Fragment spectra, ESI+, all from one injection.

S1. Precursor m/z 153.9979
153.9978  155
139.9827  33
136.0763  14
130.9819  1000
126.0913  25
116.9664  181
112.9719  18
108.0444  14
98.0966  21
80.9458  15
Likely inorganic or metal-containing ion. Confidence 0.80. Retention time: 0.8 min.

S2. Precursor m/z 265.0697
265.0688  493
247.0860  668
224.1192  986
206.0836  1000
Composition C12H10N4NaO2+; not identified further. This ion alone may not settle the call. Retention time: 2.7 min.

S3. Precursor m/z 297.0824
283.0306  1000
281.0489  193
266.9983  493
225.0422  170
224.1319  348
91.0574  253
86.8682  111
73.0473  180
Probably not a sample metabolite as such: iron adduct ion, FeC10H25O4S+. Confidence 0.68. Retention time: 3.2 min.

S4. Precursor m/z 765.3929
765.3947  1000 precursor
746.3971  81
673.3260  285
603.3379  230 C31H50NNaO9+•
542.2732  893 C28H41NNaO8+
540.2974  90 C31H42NO7+
511.2744  88
450.2123  373 C23H32NO8+
380.2192  209 C22H31NNaO3+
303.3374  94
[M+Na]+ of C40H58N2O11; a weak lead is CC(C=CC=CC=CCNC(=O)C(CC(C)C)OC1OC(CO)C(O)C(O)C1O)=CC=CC=C(C)C(O)CC(=O)NC(C)=CC=CC=CC(C)C(=O)O or something close to it. Likely class: Fatty Acyls. Confidence 0.51. Retention time: 4.6 min.
Ranked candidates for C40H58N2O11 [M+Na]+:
- CC(C=CC=CC=CCNC(=O)C(CC(C)C)OC1OC(CO)C(O)C(O)C1O)=CC=CC=C(C)C(O)CC(=O)NC(C)=CC=CC=CC(C)C(=O)O 51%
- something else 49%

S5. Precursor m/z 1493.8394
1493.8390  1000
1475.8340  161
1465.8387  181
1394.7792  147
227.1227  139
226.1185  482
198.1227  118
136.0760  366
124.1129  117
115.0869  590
[M+H]+ of C74H114N12O20; a weak lead is CCCCCCCCCCCCCCCC(O)CC(=O)NC(CCC(=O)O)C(=O)NC(CCCN)C(=O)NC1Cc2ccc(cc2)OC(=O)C(C(C)CC)NC(=O)C(Cc2ccc(O)cc2)NC(=O)C(CCC(N)=O)NC(=O)C2CCCN2C(=O)C(C)NC(=O)C(CCC(=O)O)NC(=O)C(C(C)O)NC1=O or something close to it. What was isolated is the M+2 isotope of that ion. Confidence 0.51. Retention time: 5.1 min.

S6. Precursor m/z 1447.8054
1447.8068  1000 precursor
1429.7748  174 C72H107N11O19+•
1419.8031  137
1066.4984  95
952.4299  140
303.3392  126
243.1136  119 C14H15N2O2+
226.1190  314 C10H16N3O3+
136.0757  237 C8H10NO+
115.0869  443 C5H11N2O+
[M+H]+ of C72H110N12O19; a weak lead is SNA-60-367-14, CCCCCCCCCCCCCCCC(=O)NC(CCC(=O)O)C(=O)NC(CCCN)C(=O)NC1Cc2ccc(cc2)OC(=O)C(C(C)CC)NC(=O)C(Cc2ccc(O)cc2)NC(=O)C(CCC(N)=O)NC(=O)C2CCCN2C(=O)C(C)NC(=O)C(CCC(=O)O)NC(=O)C(C(C)O)NC1=O or something close to it. Confidence 0.57. Retention time: 5.3 min.
Ranked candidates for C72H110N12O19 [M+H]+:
- SNA-60-367-14, CCCCCCCCCCCCCCCC(=O)NC(CCC(=O)O)C(=O)NC(CCCN)C(=O)NC1Cc2ccc(cc2)OC(=O)C(C(C)CC)NC(=O)C(Cc2ccc(O)cc2)NC(=O)C(CCC(N)=O)NC(=O)C2CCCN2C(=O)C(C)NC(=O)C(CCC(=O)O)NC(=O)C(C(C)O)NC1=O 57%
- something else 43%

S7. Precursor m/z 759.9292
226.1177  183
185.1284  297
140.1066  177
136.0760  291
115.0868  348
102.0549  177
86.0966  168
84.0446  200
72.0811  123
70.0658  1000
Small ions: 136.0760 C8H10NO+, 115.0868 C5H11N2O+, 102.0549 C4H8NO2+, 86.0966 C5H12N+, 84.0446 C4H6NO+, 72.0811 C4H10N+. Retention time: 5.3 min.

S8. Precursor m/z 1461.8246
1461.8234  1000 precursor
1433.8517  201
1362.7469  161 C69H104N9O19+ (C4H9N3 lost)
980.4697  149
235.1446  167 C13H19N2O2+
226.1185  479 C10H16N3O3+
136.0754  303 C8H10NO+
124.1121  166 C8H14N+
115.0869  497 C5H11N2O+
102.0551  149 C4H8NO2+
Likely formula C73H112N12O19 ([M+H]+, ion C73H113N12O19+). Likely class: Peptidomimetics. Confidence 0.87. Retention time: 5.3 min.

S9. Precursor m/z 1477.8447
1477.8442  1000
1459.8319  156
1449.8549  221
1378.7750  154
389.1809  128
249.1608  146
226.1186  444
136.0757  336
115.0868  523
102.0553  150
[M+H]+ of C74H114N12O19; a weak lead is CCC(C)CCCCCCCCCCCCC(=O)NC(CCC(=O)O)C(=O)NC(CCCN)C(=O)NC1Cc2ccc(cc2)OC(=O)C(C(C)CC)NC(=O)C(Cc2ccc(O)cc2)NC(=O)C(CCC(N)=O)NC(=O)C2CCCN2C(=O)C(C)(C)NC(=O)C(CCC(=O)O)NC(=O)C(C(C)O)NC1=O or something close to it. Likely class: Peptidomimetics. What was isolated is the M+2 isotope of that ion. Confidence 0.51. Retention time: 5.3 min.

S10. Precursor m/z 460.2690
224.1654  34
224.1436  39
135.0804  292 C9H11O+
132.0590  26
129.0550  38
119.0858  1000 C9H11+
107.0860  102 C8H11+
69.0341  64 C4H5O+
Composition C26H38NO6+; not identified further. A better scan would help confirm this. Confidence 0.93. Retention time: 5.4 min.

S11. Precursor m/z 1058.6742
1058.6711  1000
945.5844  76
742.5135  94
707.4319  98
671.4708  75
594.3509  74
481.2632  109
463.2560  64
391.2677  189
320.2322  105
Likely formula C53H93N7O13 ([M+Na]+, ion C53H93N7NaO13+). Likely class: Peptidomimetics. Confidence 0.97. Retention time: 5.4 min.
Ranked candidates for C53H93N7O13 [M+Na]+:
- Surfactin C, CC(C)CCCCCCCCCC1CC(O)=NC(CCC(=O)O)C(O)=NC(CC(C)C)C(O)=NC(CC(C)C)C(O)=NC(C(C)C)C(O)=NC(CC(=O)O)C(O)=NC(CC(C)C)C(O)=NC(CC(C)C)C(=O)O1 18%
- CC(C)CCCCCCCCCCC1OC(=O)C(CC(C)C)NC(=O)C(CC(C)C)NC(=O)C(CC(=O)O)NC(=O)C(C(C)C)NC(=O)C(CC(C)C)NC(=O)C(CC(C)C)NC(=O)C(CCC(=O)O)NC1=O 10%
- CCCCCCCCCCCCC1CC(=O)NC(CCC(=O)O)C(=O)NC(CC(C)C)C(=O)NC(CC(C)C)C(=O)NC(C(C)C)C(=O)NC(CC(=O)O)C(=O)NC(CC(C)C)C(=O)NC(CC(C)C)C(=O)O1 7%
- CCC(C)CCCCCCCCC1CC(O)=NC(CCC(=O)O)C(O)=NC(CC(C)C)C(O)=NC(CC(C)C)C(O)=NC(C(C)C)C(O)=NC(CC(=O)O)C(O)=NC(CC(C)C)C(O)=NC(CC(C)C)C(=O)O1 6%
- CCC(C)CCCCCCCCC1CC(=O)NC(CCC(=O)O)C(=O)NC(CC(C)C)C(=O)NC(CC(C)C)C(=O)NC(C(C)C)C(=O)NC(CC(=O)O)C(=O)NC(CC(C)C)C(=O)NC(C(C)CC)C(=O)O1 5%
- something else 54%

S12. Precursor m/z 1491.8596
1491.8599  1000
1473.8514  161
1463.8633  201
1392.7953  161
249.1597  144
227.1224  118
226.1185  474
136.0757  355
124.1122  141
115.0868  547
Likely formula C75H116N12O19 ([M+H]+, ion C75H117N12O19+). What was isolated is the M+2 isotope of that ion. Confidence 0.75. Retention time: 5.4 min.

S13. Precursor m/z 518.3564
518.3574  1000 precursor
463.9104  20
404.2757  37
303.3253  34
229.0609  19
217.8022  78
217.7747  113
183.8747  17
137.0686  597 C5H10N2NaO+
86.0968  43 C5H12N+
Likely formula C27H49N3O5 ([M+Na]+, ion C27H49N3NaO5+). Likely class: Carboxylic acids and derivatives. A better scan would help confirm this. Confidence 0.89. Retention time: 5.9 min.

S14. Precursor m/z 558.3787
240.9910  56
224.1573  198
180.9789  60
133.1013  100 C10H13+
74.0971  1000
57.0706  121 C4H9+
Best ion formula, uncertain: C33H52NO6+. A better scan would help confirm this. Confidence 0.70. Retention time: 6.0 min.

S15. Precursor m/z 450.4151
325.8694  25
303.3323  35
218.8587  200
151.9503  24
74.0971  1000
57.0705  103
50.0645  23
Small ions: 74.0971 C4H12N+, 57.0705 C4H9+. Retention time: 6.0 min.

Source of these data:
Listed for the study as a whole: Botrytis cinerea, Bacillus subtilis
Mass spectrometer: Q Exactive HF
Method: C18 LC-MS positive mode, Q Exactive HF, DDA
Title: Botrytis-Bacillus - Interaction
Keywords: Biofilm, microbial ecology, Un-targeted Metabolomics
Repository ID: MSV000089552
